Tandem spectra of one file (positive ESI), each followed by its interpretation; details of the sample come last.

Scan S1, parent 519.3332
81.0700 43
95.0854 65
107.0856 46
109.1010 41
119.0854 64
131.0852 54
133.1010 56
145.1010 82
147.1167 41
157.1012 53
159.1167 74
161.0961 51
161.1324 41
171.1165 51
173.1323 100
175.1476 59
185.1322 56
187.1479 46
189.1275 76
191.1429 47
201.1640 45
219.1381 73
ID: Low-mass fragments fit 173.1323 C13H17+, 159.1167 C12H15+, 157.1012 C12H13+, 145.1010 C11H13+, 133.1010 C10H13+, 131.0852 C10H11+, 119.0854 C9H11+, 95.0854 C7H11+. Elutes at 208 s.

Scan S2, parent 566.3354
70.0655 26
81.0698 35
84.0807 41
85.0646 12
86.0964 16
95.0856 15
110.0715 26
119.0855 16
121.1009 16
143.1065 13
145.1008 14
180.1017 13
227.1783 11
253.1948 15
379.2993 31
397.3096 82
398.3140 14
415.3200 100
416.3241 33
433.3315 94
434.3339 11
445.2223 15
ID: Best ion formula, uncertain: C27H52NO9S+. Estimated probability 0.81. Elutes at 210 s.

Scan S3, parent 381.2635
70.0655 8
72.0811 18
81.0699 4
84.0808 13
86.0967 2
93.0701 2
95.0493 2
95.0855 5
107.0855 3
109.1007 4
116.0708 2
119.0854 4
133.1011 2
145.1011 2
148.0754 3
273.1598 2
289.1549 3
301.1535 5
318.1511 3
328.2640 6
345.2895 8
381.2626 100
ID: Low-mass fragments fit 119.0854 C9H11+, 109.1007 C8H13+, 107.0855 C8H11+, 95.0855 C7H11+, 84.0808 C5H10N+, 81.0699 C6H9+, 72.0811 C4H10N+, 70.0655 C4H8N+. Elutes at 207 s.

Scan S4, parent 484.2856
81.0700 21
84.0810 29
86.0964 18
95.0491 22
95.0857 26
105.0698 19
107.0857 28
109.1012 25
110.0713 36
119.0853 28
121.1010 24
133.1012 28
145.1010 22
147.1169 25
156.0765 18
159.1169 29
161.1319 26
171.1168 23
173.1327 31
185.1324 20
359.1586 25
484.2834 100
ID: Candidate ion formulas, none certain: C20H42N3O10+ 0.31. Low-mass fragments fit 173.1327 C13H17+, 161.1319 C12H17+, 159.1169 C12H15+, 133.1012 C10H13+, 119.0853 C9H11+, 107.0857 C8H11+, 95.0857 C7H11+, 84.0810 C5H10N+. Elutes at 207 s.

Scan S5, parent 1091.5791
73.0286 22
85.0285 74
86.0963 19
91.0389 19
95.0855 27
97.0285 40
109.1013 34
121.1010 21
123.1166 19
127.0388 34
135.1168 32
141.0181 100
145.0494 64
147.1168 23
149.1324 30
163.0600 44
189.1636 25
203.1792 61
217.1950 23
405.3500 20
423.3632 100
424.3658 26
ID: Best ion formula, uncertain: C50H92N4NaO16S2+. Another ion of the same compound would help confirm this. Estimated probability 0.63. Elutes at 211 s.

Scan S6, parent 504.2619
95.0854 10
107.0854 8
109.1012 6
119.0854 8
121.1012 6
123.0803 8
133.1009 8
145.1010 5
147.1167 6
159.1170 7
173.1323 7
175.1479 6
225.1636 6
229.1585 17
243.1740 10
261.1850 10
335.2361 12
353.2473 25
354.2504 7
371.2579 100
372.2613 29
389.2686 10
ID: Ion formula C24H42NO8S+; adduct and structure open. Elutes at 212 s.

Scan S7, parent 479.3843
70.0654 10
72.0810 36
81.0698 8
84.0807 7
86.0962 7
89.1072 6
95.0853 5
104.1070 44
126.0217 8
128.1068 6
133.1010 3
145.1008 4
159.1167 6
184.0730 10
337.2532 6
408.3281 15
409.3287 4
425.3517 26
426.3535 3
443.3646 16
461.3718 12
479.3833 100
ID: [M+H]+ of C28H50N2O4; probably Putrescine-CA, CC(CCC(=O)NCCCCN)C1CCC2C3C(O)CC4CC(O)CCC4(C)C3CC(O)C12C or a near isomer. Estimated probability 0.82. Elutes at 209 s.
Chance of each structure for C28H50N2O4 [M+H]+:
Putrescine-CA, CC(CCC(=O)NCCCCN)C1CCC2C3C(O)CC4CC(O)CCC4(C)C3CC(O)C12C (0.14)
CC(CCC(=O)NCCCCN)C1CCC2C3C(O)C(O)C4CC(O)CCC4(C)C3CCC12C (in silico) (0.06)
other (0.80)

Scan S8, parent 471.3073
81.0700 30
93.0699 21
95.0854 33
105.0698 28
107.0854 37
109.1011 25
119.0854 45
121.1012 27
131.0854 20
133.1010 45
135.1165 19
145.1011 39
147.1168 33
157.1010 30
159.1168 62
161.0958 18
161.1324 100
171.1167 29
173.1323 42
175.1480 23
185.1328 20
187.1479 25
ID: Likely formula C29H42O5 ([M+H]+, ion C29H43O5+). Estimated probability 0.86. Elutes at 214 s.

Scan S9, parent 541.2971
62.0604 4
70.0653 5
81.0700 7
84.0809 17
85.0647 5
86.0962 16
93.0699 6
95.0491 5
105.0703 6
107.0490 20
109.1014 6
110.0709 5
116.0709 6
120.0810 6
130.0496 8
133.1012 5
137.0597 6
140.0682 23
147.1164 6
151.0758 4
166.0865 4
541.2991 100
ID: Low-mass fragments fit 130.0496 C5H8NO3+, 120.0810 C8H10N+, 116.0709 C5H10NO2+, 109.1014 C8H13+, 93.0699 C7H9+, 86.0962 C5H12N+, 84.0809 C5H10N+, 81.0700 C6H9+. Elutes at 209 s.

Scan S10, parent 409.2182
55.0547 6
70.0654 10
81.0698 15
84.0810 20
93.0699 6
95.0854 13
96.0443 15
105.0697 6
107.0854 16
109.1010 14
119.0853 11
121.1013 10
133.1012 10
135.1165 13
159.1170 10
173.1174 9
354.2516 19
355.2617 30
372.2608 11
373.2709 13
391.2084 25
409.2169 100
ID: Precursor loses H2O to 391.2084. Low-mass fragments fit 159.1170 C12H15+, 135.1165 C10H15+, 119.0853 C9H11+, 109.1010 C8H13+, 107.0854 C8H11+, 95.0854 C7H11+, 84.0810 C5H10N+, 81.0698 C6H9+. Elutes at 212 s.

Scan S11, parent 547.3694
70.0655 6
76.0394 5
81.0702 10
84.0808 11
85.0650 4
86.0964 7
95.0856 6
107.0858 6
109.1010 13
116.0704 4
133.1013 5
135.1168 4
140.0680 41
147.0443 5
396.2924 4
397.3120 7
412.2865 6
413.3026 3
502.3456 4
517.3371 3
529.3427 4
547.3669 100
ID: Low-mass fragments fit 133.1013 C10H13+, 109.1010 C8H13+, 107.0858 C8H11+, 95.0856 C7H11+, 86.0964 C5H12N+, 84.0808 C5H10N+, 81.0702 C6H9+, 70.0655 C4H8N+. Elutes at 214 s.

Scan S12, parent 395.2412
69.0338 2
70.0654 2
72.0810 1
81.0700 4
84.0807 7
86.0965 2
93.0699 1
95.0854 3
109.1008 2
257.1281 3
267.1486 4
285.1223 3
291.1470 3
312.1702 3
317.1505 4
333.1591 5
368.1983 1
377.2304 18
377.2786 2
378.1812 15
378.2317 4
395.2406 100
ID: Precursor loses H2O to 377.2304. Low-mass fragments fit 109.1008 C8H13+, 95.0854 C7H11+, 93.0699 C7H9+, 86.0965 C5H12N+, 84.0807 C5H10N+, 81.0700 C6H9+, 72.0810 C4H10N+, 70.0654 C4H8N+. Elutes at 210 s.

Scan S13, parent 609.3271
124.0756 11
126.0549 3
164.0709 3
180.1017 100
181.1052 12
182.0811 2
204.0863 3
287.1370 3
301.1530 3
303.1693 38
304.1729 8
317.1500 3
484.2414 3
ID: Assigned ions: 303.1693 C17H23N2O3+, 180.1017 C10H14NO2+, 124.0756 C7H10NO+. Likely formula C33H44N4O7 ([M+H]+, ion C33H45N4O7+). Estimated probability 0.87. Elutes at 214 s.
Chance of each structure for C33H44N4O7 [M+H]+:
CCC1=C(C)C(Cc2[nH]c(Cc3[nH]c(CC4NC(=O)C(C)=C4CCO)c(C)c3CCC(=O)O)c(CCC(=O)O)c2C)NC1=O (0.30)
CC=C1C(=O)NC(Cc2[nH]c(Cc3[nH]c(=CC4NC(=O)C(C)C4CC)c(=CO)c3CCC(=O)O)c(CCC(=O)O)c2C)C1C (0.04)
CCC1C(=O)NC(Cc2[nH]c(Cc3[nH]c(C=C4NC(=O)C(C)C4CC)c(C)c3CCC(=O)O)c(CCC(=O)O)c2C)C1=CO (0.04)
other (0.62)

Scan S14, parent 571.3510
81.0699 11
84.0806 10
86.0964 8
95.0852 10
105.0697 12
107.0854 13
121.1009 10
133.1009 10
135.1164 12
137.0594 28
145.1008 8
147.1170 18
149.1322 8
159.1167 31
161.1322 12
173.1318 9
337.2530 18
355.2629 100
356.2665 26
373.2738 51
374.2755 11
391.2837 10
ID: Low-mass fragments fit 161.1322 C12H17+, 159.1167 C12H15+, 147.1170 C11H15+, 135.1164 C10H15+, 107.0854 C8H11+, 105.0697 C8H9+, 84.0806 C5H10N+, 81.0699 C6H9+. Elutes at 212 s.

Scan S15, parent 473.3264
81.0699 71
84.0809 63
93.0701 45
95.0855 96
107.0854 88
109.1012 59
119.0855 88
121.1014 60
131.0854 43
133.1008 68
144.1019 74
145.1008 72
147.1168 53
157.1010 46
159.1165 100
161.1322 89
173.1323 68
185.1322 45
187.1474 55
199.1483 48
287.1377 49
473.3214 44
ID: Candidate ion formulas, none certain: C30H41N4O+ 0.20. Low-mass fragments fit 161.1322 C12H17+, 159.1165 C12H15+, 145.1008 C11H13+, 133.1008 C10H13+, 119.0855 C9H11+, 107.0854 C8H11+, 95.0855 C7H11+, 81.0699 C6H9+. Elutes at 207 s.

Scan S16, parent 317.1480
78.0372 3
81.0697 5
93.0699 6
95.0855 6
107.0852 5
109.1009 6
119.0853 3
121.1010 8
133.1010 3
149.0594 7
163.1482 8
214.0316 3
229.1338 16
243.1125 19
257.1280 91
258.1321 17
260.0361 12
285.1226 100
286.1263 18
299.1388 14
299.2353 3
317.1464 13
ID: Assigned ions: 285.1226 C16H17N2O3+, 257.1280 C15H17N2O2+, 243.1125 C14H15N2O2+, 229.1338 C14H17N2O+. Likely formula C17H20N2O4 ([M+H]+, ion C17H21N2O4+). Estimated probability 0.84. Elutes at 213 s.

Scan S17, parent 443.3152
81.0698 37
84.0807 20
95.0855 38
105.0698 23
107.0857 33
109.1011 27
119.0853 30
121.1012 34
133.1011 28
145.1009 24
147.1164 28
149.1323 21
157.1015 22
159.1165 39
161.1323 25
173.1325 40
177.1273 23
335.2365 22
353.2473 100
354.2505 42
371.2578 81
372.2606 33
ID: Low-mass fragments fit 173.1325 C13H17+, 159.1165 C12H15+, 147.1164 C11H15+, 121.1012 C9H13+, 119.0853 C9H11+, 107.0857 C8H11+, 95.0855 C7H11+, 81.0698 C6H9+. Elutes at 215 s.

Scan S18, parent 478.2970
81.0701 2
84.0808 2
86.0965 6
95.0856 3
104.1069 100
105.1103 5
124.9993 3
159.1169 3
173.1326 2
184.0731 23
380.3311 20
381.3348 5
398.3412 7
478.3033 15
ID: Candidate ion formulas, none certain: C27H44NO4S+ 0.52. Under C27H44NO4S+: peaks explained: 398.3412 C27H44NO+, 380.3311 C27H42N+, 104.1069 C5H14NO+. Elutes at 213 s.

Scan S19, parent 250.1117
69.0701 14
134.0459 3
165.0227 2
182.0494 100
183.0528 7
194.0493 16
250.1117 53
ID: Tentatively N-(3-methylbut-2-enyl)-2-methylsulfanyl-7H-purin-6-amine, CSc1nc(NCC=C(C)C)c2[nH]cnc2n1 (C11H15N5S, [M+H]+). Estimated probability 0.62. Elutes at 215 s.
Chance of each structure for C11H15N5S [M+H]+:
N-(3-methylbut-2-enyl)-2-methylsulfanyl-7H-purin-6-amine, CSc1nc(NCC=C(C)C)c2[nH]cnc2n1 (0.62)
other (0.38)

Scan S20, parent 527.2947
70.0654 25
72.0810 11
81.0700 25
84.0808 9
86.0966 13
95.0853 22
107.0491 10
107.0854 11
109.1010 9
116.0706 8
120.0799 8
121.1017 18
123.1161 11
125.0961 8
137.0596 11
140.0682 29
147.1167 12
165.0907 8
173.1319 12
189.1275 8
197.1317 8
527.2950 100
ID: Low-mass fragments fit 173.1319 C13H17+, 147.1167 C11H15+, 121.1017 C9H13+, 95.0853 C7H11+, 86.0966 C5H12N+, 81.0700 C6H9+, 72.0810 C4H10N+, 70.0654 C4H8N+. Elutes at 215 s.

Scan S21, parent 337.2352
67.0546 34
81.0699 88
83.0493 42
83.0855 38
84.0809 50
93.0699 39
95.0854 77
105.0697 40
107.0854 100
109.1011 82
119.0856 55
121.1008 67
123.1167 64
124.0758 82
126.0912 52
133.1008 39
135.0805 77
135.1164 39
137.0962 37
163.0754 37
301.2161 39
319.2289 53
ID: Precursor loses 2 H2O to 301.2161. Low-mass fragments fit 123.1167 C9H15+, 121.1008 C9H13+, 119.0856 C9H11+, 109.1011 C8H13+, 107.0854 C8H11+, 95.0854 C7H11+, 84.0809 C5H10N+, 81.0699 C6H9+. Elutes at 210 s.

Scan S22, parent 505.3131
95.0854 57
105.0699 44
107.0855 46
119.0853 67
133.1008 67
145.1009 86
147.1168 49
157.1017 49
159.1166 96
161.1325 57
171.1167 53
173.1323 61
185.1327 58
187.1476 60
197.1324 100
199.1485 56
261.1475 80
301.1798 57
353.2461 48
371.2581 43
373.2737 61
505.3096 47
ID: Precursor loses C5H8O4 to 373.2737. Low-mass fragments fit 173.1323 C13H17+, 171.1167 C13H15+, 161.1325 C12H17+, 159.1166 C12H15+, 145.1009 C11H13+, 133.1008 C10H13+, 119.0853 C9H11+, 95.0854 C7H11+. Elutes at 209 s.

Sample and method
Source: Mus musculus
Instrument: Q Exactive
Method: C18 UHPLC, Q Exactive, positive mode
Strain: C57BL/6N
Material: feces
Data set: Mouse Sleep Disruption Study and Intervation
